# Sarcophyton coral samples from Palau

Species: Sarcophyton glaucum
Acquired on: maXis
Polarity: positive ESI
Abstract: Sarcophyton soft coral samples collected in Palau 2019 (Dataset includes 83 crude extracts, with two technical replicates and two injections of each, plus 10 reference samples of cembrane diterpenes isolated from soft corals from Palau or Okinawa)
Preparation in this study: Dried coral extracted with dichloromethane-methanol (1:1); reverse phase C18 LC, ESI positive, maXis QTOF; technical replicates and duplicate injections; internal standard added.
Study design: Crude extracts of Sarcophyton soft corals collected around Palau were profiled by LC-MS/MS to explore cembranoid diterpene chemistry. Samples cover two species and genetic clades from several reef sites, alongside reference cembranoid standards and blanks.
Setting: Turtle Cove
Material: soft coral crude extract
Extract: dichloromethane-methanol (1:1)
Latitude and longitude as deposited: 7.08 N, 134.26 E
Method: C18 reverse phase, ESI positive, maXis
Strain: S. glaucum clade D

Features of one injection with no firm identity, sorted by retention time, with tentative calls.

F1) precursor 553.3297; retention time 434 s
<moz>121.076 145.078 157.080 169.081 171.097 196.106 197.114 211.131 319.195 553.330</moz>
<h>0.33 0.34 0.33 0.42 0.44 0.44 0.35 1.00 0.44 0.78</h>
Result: Formula: undetermined. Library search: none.

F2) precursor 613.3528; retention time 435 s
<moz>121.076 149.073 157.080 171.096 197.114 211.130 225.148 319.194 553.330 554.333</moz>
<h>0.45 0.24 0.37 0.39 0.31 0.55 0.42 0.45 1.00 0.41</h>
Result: Mass differences fit C2H4O2 to 553.330. Formula: undetermined. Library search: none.

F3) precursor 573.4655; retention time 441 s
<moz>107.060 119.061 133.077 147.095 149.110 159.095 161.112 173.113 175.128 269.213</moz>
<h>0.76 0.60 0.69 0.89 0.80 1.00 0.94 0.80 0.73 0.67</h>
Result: Low-mass fragments fit 119.061 C7H7N2+. Formula: undetermined. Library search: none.

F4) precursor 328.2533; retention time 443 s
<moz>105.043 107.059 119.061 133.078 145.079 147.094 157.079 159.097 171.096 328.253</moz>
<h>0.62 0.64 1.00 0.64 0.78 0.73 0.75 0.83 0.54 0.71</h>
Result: Low-mass fragments fit 119.061 C7H7N2+. Formula: undetermined. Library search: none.

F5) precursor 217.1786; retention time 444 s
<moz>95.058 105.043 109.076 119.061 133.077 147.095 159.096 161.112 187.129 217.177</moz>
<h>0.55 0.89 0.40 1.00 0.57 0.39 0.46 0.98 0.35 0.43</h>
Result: Formula: undetermined. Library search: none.

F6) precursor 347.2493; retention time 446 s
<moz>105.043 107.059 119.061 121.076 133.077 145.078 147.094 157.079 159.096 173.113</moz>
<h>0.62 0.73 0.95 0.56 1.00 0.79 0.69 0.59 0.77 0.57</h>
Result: Low-mass fragments fit 119.061 C7H7N2+. Formula: undetermined. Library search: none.

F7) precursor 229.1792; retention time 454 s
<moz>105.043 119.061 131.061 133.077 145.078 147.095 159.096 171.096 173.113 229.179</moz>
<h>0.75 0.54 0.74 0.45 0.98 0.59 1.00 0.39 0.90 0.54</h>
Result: Formula: undetermined. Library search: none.

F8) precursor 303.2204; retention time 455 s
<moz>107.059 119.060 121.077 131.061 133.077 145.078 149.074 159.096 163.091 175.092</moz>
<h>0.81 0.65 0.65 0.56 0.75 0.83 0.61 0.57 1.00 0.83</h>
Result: Formula: undetermined. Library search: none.

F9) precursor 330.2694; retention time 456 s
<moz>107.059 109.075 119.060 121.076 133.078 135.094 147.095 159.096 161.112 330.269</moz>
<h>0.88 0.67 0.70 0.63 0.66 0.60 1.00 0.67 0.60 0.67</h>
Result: Low-mass fragments fit 119.060 C7H7N2+. Formula: undetermined. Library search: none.

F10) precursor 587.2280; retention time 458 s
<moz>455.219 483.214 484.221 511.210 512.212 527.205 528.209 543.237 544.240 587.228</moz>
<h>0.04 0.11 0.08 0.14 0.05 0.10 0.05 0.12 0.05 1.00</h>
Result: Mass differences fit CO2 to 543.237, C2H4O2 to 527.205. Ranked ion formulas (unconfirmed): C26H39N2O11S+ (83% of fragment height). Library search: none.

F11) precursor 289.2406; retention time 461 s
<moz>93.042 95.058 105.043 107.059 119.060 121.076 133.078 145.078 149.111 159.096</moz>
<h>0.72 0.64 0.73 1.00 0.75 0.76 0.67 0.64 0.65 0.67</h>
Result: Formula: undetermined. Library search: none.

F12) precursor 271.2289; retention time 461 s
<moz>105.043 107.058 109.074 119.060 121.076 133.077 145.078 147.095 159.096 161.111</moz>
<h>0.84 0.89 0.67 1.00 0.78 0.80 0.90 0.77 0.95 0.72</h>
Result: Formula: undetermined. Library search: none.

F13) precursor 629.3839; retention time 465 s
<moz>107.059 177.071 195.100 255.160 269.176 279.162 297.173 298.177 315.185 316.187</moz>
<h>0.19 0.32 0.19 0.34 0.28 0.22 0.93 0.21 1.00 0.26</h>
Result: Formula: undetermined. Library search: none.

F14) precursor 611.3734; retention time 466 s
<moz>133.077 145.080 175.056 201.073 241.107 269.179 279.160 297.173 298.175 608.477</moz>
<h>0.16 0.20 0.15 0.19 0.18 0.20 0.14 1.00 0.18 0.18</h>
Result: Formula: undetermined. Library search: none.

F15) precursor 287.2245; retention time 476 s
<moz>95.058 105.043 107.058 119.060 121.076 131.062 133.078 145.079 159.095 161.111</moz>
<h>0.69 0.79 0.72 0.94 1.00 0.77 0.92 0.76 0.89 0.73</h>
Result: Low-mass fragments fit 119.060 C7H7N2+. Formula: undetermined. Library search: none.

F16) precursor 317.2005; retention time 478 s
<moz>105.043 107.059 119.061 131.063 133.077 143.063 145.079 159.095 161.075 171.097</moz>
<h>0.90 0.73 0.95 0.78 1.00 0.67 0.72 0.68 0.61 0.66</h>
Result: Low-mass fragments fit 119.061 C7H7N2+. Formula: undetermined. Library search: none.

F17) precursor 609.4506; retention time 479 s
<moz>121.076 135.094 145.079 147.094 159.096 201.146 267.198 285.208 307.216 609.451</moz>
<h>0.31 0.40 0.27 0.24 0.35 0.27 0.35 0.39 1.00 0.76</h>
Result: Formula: undetermined. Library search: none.

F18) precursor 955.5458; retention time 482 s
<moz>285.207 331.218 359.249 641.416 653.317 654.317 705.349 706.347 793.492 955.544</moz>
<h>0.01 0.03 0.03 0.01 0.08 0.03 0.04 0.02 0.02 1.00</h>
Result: Mass differences fit C6H10O5 to 793.492. Formula: undetermined. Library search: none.

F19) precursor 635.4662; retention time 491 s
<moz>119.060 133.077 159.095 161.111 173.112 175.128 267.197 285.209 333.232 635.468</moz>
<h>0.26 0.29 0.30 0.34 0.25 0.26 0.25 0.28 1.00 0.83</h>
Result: Low-mass fragments fit 119.060 C7H7N2+. Formula: undetermined. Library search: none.

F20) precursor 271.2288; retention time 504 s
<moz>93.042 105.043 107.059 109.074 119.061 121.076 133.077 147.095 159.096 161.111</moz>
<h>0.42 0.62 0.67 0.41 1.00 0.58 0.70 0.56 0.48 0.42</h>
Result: Formula: undetermined. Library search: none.

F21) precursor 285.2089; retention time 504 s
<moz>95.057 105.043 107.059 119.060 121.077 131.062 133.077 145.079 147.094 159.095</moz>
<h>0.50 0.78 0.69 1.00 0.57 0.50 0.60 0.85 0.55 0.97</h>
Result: Low-mass fragments fit 119.060 C7H7N2+. Formula: undetermined. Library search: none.

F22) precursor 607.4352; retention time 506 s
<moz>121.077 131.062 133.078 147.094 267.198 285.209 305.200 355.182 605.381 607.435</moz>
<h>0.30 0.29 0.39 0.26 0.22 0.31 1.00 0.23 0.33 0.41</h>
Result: Formula: undetermined. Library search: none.

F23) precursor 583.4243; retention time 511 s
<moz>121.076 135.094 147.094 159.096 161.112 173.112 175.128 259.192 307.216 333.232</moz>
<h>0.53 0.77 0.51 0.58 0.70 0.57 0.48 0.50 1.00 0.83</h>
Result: Formula: undetermined. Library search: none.

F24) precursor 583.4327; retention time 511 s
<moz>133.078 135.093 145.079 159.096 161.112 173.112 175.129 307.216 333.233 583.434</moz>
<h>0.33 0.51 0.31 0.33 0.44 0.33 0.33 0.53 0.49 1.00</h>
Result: Formula: undetermined. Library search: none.

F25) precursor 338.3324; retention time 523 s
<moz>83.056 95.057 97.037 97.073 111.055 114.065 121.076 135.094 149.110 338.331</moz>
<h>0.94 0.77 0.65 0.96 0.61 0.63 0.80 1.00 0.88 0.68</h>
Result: Low-mass fragments fit 111.055 C5H7N2O+. Formula: undetermined. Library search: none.

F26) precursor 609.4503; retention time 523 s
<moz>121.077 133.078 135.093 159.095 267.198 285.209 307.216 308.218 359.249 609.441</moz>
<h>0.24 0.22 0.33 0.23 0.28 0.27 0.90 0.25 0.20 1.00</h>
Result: Formula: undetermined. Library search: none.

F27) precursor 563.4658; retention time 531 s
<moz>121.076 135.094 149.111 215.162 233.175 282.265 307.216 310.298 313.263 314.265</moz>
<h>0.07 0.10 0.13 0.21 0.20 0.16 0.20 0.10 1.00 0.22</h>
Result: Formula: undetermined. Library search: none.

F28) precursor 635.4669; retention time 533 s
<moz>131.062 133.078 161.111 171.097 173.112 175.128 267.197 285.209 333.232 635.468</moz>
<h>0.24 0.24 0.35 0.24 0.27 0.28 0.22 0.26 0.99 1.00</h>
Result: Formula: undetermined. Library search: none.

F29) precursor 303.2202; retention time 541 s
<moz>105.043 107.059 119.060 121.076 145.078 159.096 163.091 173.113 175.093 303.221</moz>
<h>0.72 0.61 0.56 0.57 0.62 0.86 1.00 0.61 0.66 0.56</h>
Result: Formula: undetermined. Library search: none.

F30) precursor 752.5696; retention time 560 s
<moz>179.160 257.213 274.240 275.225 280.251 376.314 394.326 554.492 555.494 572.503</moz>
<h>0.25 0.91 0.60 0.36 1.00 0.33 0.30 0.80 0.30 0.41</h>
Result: Ion formula probably C43H78NO9+. This ion alone may not settle the call.

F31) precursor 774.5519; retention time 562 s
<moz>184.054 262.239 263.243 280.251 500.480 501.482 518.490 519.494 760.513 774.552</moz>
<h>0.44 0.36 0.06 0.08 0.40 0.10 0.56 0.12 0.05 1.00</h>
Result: Ion formula probably C43H77NNaO9+. A better scan would help confirm this.

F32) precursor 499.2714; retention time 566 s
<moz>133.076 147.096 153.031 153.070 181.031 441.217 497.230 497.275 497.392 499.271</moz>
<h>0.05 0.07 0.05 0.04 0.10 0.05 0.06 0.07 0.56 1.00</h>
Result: Formula: undetermined. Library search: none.

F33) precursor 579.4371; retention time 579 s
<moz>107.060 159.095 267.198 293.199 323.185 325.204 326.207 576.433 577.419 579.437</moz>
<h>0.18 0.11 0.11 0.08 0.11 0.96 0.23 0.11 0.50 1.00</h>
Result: Formula: undetermined. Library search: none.

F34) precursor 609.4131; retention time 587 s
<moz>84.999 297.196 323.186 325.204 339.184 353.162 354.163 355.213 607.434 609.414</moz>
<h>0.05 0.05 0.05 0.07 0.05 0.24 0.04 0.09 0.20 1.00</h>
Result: Formula: undetermined. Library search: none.
